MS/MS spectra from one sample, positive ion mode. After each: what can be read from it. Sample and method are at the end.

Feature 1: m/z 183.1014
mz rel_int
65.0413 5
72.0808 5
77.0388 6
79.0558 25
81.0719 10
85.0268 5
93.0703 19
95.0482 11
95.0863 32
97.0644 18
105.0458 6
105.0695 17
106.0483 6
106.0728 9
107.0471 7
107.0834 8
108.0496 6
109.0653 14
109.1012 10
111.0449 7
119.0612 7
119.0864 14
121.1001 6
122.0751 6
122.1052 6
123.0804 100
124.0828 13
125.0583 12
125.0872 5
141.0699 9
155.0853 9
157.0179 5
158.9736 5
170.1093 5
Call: Ion C10H15O3+, likely [M+H]+ of C10H14O3; structure open. Confidence 0.81. Retention 0.2 min.
Ranked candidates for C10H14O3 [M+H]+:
methyl 2,6-dimethyl-4-oxocyclohex-2-ene-1-carboxylate, COC(=O)C1C(C)=CC(=O)CC1C, p=16%
(1,4-dimethyl-2-oxocyclohex-3-en-1-yl) acetate, CC(=O)OC1(C)CCC(C)=CC1=O, p=3%
none of these, p=81%

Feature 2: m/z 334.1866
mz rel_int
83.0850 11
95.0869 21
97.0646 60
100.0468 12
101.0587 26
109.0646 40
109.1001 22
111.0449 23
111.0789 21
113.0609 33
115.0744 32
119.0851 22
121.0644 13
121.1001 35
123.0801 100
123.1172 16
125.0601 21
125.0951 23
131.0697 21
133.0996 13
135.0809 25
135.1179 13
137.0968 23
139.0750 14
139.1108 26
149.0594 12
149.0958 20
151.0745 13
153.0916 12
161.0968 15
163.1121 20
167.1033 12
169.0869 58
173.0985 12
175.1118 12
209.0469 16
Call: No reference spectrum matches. Formula candidates: C15H28NO7+, score 0.61. Small ions: 137.0968 C9H13O+, 119.0851 C9H11+, 111.0449 C6H7O2+. Retention 0.2 min.

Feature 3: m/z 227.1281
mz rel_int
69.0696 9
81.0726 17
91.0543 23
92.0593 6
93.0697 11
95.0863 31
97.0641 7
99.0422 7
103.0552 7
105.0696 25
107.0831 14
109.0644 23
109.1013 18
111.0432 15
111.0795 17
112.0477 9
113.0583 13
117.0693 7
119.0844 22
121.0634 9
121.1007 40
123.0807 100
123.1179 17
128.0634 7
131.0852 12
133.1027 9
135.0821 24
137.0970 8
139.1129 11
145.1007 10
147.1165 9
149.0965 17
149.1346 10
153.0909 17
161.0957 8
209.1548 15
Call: Ion C12H19O4+, likely [M+H]+ of C12H18O4; structure open. Confidence 0.83. Retention 0.2 min.

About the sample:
Species: Chaetomium homopilatum
MS platform: impact HD
Preparation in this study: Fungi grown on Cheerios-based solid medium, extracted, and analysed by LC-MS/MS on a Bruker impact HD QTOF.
Medium: Cheerios-based medium
Material: fungal culture extract
Dataset: Metabolomic fungi samples grown on a Cheerios-based medium UPDATED
